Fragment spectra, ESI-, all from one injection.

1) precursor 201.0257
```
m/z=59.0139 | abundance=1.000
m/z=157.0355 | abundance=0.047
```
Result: Formula candidates: C5H13O4S2- (61% of fragment height). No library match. tR 481 s. Energy setting: 77.

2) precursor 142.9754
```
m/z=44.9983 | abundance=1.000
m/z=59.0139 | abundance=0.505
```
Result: Reads as salt cluster ion (C3H4O4K-). tR 482 s. Energy setting: 77.

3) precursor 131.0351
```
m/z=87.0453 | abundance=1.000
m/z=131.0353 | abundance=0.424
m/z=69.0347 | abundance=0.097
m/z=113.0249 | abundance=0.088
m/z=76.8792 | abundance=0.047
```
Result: Tentatively Glutaric acid, O=C(O)CCCC(=O)O (C5H8O4, [M-H]-). The spectrum may be mixed. tR 471 s. Energy setting: 77.
Ranked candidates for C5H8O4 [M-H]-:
  Glutaric acid, O=C(O)CCCC(=O)O, p=0.52
  Methylsuccinic acid, CC(CC(=O)O)C(=O)O, p=0.04
  2-hydroxy-2-methyl-3-oxobutanoic acid, CC(=O)C(C)(O)C(=O)O, p=0.03
  something else, p=0.41
Fragment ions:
  69.0347 = C4H5O- (loss of CH2O3)
  87.0453 = C4H7O2- (loss of CO2)
  113.0249 = C5H5O3- (loss of H2O)
  131.0353 = C5H7O4- (precursor)

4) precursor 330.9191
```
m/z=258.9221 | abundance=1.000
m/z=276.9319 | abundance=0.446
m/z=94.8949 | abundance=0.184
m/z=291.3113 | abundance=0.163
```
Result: Likely inorganic or metal-containing ion. tR 473 s. Energy setting: 77.

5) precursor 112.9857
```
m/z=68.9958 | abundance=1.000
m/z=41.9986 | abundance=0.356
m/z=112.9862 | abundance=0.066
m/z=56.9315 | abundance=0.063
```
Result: Tentatively Trifluoroacetic acid, O=C(O)C(F)(F)F (C2HF3O2, [M-H]-). Class: Carboxylic acids and derivatives. tR 477 s. Energy setting: 77.
Ranked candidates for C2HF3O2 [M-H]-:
  Trifluoroacetic acid, O=C(O)C(F)(F)F, p=0.60
  2,2-difluoro-2-hydroxyacetyl fluoride, O=C(F)C(O)(F)F, p=0.06
  3,3,4-trifluorodioxetane, FC1OOC1(F)F, p=0.05
  something else, p=0.29
Fragment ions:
  68.9958 = CF3- (loss of CO2)
  112.9862 = C2F3O2- (precursor)

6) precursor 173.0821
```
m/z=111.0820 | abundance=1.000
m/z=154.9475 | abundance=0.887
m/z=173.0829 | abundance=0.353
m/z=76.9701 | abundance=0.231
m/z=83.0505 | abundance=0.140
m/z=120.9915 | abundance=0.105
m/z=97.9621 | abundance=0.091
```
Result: Likely formula C8H14O4 ([M-H]-, ion C8H13O4-). The spectrum may be mixed. tR 473 s. Energy setting: 77.

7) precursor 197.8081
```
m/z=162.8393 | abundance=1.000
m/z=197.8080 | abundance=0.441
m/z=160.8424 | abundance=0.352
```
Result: Likely inorganic or metal-containing ion. tR 479 s. Energy setting: 77.

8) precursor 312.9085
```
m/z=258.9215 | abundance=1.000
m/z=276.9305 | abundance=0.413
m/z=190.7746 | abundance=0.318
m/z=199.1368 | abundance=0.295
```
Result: Likely inorganic or metal-containing ion. tR 468 s. Energy setting: 77.

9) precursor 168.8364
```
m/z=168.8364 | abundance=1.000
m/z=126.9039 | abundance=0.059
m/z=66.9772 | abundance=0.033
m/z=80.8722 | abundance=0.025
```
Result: Likely inorganic or metal-containing ion. This scan alone may not settle the call. tR 477 s. Energy setting: 77.

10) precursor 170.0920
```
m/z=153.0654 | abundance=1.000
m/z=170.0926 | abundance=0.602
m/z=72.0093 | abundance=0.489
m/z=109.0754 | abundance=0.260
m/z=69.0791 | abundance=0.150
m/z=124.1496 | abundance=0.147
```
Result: Mass differences fit NH3 to 153.0654. No formula scored well. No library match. tR 482 s. Energy setting: 77.

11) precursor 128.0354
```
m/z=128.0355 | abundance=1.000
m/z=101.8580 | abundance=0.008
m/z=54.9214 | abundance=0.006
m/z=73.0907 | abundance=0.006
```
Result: The ion is C5H6NO3-. tR 476 s. Energy setting: 77.

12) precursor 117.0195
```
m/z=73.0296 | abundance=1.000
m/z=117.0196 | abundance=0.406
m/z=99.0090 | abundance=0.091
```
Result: [M-H]- of C4H6O4; a weak lead is Succinic acid, O=C(O)CCC(=O)O or something close to it. tR 479 s. Energy setting: 77.
Ranked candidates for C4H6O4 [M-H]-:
  Succinic acid, O=C(O)CCC(=O)O, p=0.47
  something else, p=0.53
Fragment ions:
  73.0296 = C3H5O2- (loss of CO2)
  99.0090 = C4H3O3- (loss of H2O)
  117.0196 = C4H5O4- (precursor)

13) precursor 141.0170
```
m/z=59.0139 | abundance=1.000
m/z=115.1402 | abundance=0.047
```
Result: Likely formula C3H6O2 ([M-H+HCOONa]-, ion C4H6NaO4-). This ion alone may not settle the call. tR 477 s. Energy setting: 77.
Fragment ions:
  59.0139 = C2H3O2- (loss of C2H3NaO2)

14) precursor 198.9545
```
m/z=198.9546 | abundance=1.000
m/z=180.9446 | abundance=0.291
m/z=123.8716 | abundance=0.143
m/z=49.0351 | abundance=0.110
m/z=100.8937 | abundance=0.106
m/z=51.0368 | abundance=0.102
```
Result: Likely inorganic or metal-containing ion. tR 476 s. Energy setting: 77.

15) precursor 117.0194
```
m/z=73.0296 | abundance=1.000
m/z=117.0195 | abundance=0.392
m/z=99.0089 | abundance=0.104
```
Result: [M-H]- of C4H6O4; a weak lead is Succinic acid, O=C(O)CCC(=O)O or something close to it. tR 476 s. Energy setting: 77.
Ranked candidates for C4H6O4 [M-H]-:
  Succinic acid, O=C(O)CCC(=O)O, p=0.47
  something else, p=0.53
Fragment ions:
  73.0296 = C3H5O2- (loss of CO2)
  99.0089 = C4H3O3- (loss of H2O)
  117.0195 = C4H5O4- (precursor)

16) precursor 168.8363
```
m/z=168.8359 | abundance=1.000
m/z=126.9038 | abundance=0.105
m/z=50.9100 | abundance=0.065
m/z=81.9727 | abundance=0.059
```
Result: Likely inorganic or metal-containing ion. This scan alone may not settle the call. tR 471 s. Energy setting: 77.

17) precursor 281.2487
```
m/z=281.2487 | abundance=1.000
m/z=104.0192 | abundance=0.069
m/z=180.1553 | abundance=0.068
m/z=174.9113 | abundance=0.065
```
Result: Best ion formula, uncertain: C18H33O2-. tR 480 s. Energy setting: 77.

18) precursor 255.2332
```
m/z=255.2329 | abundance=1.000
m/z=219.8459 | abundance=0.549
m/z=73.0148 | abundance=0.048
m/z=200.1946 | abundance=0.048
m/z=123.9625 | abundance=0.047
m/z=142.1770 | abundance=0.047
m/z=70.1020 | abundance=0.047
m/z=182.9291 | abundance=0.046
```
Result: Best ion formula, uncertain: C16H31O2-. tR 480 s. Energy setting: 77.

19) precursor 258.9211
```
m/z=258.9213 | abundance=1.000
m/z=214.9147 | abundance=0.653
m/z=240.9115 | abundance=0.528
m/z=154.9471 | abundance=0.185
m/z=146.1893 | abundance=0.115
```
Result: Likely inorganic or metal-containing ion. tR 471 s. Energy setting: 77.

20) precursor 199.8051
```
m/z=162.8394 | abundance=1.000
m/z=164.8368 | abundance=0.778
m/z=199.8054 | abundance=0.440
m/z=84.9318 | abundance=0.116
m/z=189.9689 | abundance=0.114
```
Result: Likely inorganic or metal-containing ion. tR 476 s. Energy setting: 77.

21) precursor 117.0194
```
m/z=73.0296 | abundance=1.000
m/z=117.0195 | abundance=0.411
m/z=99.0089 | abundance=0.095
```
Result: [M-H]- of C4H6O4; a weak lead is Succinic acid, O=C(O)CCC(=O)O or something close to it. tR 473 s. Energy setting: 77.
Ranked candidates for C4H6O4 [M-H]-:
  Succinic acid, O=C(O)CCC(=O)O, p=0.47
  something else, p=0.53
Fragment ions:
  73.0296 = C3H5O2- (loss of CO2)
  99.0089 = C4H3O3- (loss of H2O)
  117.0195 = C4H5O4- (precursor)

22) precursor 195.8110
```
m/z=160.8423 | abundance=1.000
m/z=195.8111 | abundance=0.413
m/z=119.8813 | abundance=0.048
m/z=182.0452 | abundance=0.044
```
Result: Likely inorganic or metal-containing ion. This scan alone may not settle the call. tR 476 s. Energy setting: 77.

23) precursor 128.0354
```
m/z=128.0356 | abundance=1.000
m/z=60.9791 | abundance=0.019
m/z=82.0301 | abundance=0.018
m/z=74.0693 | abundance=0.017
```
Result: The ion is C5H6NO3-. tR 482 s. Energy setting: 77.

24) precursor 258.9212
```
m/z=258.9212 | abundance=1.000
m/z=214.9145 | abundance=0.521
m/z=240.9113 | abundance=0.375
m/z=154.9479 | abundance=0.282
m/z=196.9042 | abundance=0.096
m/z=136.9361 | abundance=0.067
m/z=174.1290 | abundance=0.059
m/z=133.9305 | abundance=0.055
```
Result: Likely inorganic or metal-containing ion. tR 475 s. Energy setting: 77.

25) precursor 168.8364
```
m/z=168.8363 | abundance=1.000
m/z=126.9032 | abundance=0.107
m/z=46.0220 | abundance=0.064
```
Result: Likely inorganic or metal-containing ion. This scan alone may not settle the call. tR 474 s. Energy setting: 77.

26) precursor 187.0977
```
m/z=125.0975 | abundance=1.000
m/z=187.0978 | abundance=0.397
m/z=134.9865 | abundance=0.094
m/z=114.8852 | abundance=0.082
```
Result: Likely formula C9H16O4 ([M-H]-, ion C9H15O4-). tR 468 s. Energy setting: 77.
Ranked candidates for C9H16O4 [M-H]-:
  Azelaic acid, O=C(O)CCCCCCCC(=O)O, p=0.30
  something else, p=0.70
Fragment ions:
  125.0975 = C8H13O- (loss of CH2O3)
  187.0978 = C9H15O4- (precursor)

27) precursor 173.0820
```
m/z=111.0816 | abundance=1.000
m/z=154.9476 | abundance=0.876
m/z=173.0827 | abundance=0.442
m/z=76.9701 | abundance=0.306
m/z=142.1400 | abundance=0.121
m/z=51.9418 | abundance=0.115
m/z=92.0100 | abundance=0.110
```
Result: Likely formula C8H14O4 ([M-H]-, ion C8H13O4-). The spectrum may be mixed. tR 469 s. Energy setting: 77.

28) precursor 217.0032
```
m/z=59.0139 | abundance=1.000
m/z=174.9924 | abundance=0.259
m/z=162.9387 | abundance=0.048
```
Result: Mass differences fit C2H2O to 174.9924. No formula scored well. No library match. tR 479 s. Energy setting: 77.

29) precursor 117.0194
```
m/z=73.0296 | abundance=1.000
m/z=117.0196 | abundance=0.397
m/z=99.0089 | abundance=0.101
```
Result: [M-H]- of C4H6O4, probably Succinic acid, O=C(O)CCC(=O)O. tR 483 s. Energy setting: 77.
Ranked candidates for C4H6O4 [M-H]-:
  Succinic acid, O=C(O)CCC(=O)O, p=0.78
  something else, p=0.22
Fragment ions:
  73.0296 = C3H5O2- (loss of CO2)
  99.0089 = C4H3O3- (loss of H2O)
  117.0196 = C4H5O4- (precursor)

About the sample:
Organism: Escherichia coli
Mass spectrometer: Thermo Orbitrap Exploris 240
Run details: strain: clinical isolate; material: bacterial cell pellet; dose: 4x MIC; time: 0 h
Data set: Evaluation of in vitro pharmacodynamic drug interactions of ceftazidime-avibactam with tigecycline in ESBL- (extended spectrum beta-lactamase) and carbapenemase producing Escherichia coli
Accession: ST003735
